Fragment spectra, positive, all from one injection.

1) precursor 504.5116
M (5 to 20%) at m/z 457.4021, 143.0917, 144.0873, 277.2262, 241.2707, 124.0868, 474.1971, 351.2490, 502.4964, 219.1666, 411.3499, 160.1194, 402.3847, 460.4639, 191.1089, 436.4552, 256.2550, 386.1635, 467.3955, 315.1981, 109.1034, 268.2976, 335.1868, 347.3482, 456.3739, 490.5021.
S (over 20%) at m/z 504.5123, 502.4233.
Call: Composition C32H67NNaO+; not identified further. Another ion of the same compound would help confirm this. Retention 9.9 min.

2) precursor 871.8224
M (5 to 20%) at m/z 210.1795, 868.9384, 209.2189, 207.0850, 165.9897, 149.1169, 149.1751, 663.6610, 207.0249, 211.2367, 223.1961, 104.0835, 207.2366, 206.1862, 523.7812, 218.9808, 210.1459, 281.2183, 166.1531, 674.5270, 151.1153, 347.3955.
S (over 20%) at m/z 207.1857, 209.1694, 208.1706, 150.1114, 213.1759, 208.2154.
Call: Low-mass fragments fit 150.1114 C6H16NO3+, 149.1169 C7H17O3+. Formula: undetermined. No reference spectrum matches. Retention 11.1 min.

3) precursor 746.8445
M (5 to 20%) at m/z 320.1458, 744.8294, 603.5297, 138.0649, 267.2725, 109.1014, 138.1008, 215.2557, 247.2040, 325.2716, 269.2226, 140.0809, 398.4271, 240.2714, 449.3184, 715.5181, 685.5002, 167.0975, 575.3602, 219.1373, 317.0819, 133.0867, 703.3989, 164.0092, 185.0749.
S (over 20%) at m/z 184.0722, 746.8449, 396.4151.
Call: Low-mass fragments fit 133.0867 C6H13O3+, 109.1014 C8H13+. Formula: undetermined. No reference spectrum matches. Retention 10.3 min.

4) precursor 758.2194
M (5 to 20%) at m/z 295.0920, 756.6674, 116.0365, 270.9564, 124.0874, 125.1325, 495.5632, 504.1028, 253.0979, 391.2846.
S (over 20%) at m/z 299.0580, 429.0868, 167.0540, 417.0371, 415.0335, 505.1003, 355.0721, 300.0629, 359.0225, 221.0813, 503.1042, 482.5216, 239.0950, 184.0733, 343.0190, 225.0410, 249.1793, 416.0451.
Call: Low-mass fragments fit 125.1325 C9H17+. Formula: undetermined. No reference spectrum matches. Retention 12.5 min.

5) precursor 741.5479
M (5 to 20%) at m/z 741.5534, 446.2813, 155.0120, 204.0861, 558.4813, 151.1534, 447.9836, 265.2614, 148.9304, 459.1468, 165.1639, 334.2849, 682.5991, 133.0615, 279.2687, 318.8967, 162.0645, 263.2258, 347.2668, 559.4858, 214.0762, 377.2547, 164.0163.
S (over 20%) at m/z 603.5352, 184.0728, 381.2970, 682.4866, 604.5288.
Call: Low-mass fragments fit 165.1639 C12H21+. Formula: undetermined. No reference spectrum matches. Retention 8.2 min.

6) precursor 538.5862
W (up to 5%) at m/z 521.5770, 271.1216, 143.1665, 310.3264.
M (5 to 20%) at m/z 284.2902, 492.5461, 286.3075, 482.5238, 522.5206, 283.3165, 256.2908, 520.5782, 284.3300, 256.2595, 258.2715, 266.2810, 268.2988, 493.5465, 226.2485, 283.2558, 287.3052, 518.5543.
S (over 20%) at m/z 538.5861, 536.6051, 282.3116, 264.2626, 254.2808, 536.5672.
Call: Precursor loses C2H6O to 492.5461, C4H8 to 482.5238. Formula: undetermined. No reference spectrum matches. Retention 11.5 min.

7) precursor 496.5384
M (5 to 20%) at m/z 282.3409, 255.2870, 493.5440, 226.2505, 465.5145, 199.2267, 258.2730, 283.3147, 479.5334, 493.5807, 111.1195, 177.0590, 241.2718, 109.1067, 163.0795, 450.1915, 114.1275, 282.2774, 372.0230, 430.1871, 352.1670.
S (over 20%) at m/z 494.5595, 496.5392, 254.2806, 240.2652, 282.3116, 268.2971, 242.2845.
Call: Low-mass fragments fit 114.1275 C7H16N+. Formula: undetermined. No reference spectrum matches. Retention 11.4 min.

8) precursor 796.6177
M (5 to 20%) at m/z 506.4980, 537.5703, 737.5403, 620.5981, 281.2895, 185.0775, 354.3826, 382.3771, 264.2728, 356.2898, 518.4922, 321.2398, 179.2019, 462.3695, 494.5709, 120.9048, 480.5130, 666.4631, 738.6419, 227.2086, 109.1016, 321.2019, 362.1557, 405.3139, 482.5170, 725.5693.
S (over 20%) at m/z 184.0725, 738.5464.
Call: Precursor loses C3H9N to 737.5403. Low-mass fragments fit 109.1016 C8H13+. Formula: undetermined. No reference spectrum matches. Retention 9.7 min.

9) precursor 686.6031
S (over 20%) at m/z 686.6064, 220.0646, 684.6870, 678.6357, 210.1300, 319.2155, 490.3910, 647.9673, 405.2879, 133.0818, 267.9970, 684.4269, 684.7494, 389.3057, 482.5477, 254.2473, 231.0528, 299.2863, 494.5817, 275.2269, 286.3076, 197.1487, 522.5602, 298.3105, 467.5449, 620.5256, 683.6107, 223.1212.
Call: Best ion formula, uncertain: C42H81NNaO4+. Another ion of the same compound would help confirm this. Retention 11.2 min.

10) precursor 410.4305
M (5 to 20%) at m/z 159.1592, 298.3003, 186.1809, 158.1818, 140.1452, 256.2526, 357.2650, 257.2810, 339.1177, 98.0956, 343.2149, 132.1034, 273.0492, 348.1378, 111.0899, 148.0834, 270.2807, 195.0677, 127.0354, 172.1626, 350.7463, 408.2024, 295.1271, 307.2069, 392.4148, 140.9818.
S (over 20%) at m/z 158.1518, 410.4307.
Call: Low-mass fragments fit 159.1592 C7H19N4+, 98.0956 C6H12N+. Formula: undetermined. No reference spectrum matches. Retention 11.4 min.

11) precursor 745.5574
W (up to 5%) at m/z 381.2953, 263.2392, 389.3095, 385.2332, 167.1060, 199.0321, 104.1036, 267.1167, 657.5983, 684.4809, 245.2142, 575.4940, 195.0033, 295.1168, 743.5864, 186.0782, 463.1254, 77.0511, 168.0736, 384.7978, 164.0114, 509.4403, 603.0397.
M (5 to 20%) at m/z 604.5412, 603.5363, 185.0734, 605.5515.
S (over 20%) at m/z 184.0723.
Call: Composition C41H79NO8P+; not identified further. Likely class: Glycerophospholipids. The selected precursor is its M+1 isotope peak. Confidence 0.92. Retention 8.4 min.

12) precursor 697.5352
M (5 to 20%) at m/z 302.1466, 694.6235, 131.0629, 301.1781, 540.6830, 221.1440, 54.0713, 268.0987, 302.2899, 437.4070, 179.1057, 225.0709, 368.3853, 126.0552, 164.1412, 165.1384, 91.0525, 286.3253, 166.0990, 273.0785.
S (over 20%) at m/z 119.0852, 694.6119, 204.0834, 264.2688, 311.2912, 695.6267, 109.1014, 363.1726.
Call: Low-mass fragments fit 165.1384 C10H17N2+, 126.0552 C6H8NO2+, 119.0852 C9H11+, 109.1014 C8H13+. Formula: undetermined. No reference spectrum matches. Retention 10.2 min.

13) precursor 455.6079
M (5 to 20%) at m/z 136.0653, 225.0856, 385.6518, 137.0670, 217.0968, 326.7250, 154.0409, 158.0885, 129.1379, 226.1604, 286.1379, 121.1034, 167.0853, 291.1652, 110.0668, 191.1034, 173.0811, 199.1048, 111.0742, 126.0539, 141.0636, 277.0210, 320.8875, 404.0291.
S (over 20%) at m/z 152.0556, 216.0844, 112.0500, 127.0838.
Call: Low-mass fragments fit 129.1379 C7H17N2+, 112.0500 C4H6N3O+. Formula: undetermined. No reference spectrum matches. Retention 2.5 min.

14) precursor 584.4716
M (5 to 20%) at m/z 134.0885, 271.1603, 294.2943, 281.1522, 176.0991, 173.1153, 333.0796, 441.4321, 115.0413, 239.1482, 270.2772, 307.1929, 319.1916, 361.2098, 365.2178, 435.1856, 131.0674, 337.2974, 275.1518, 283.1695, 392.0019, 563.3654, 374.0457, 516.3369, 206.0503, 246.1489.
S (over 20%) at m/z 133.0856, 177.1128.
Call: [M+NH4]+ of C30H62O9; a weak lead is CCCCCCCCCCCCCCOCCOCCOCCOCCOCCOCCOCCOCCO or something close to it. Retention 7.5 min.

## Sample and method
Species named by the depositors: Pseudomonas aeruginosa group
MS platform: maXis
Setting: pH 6.5
Material: sputum culture in artificial CF medium
Health: cystic fibrosis
Title: WinCF pH Experiments
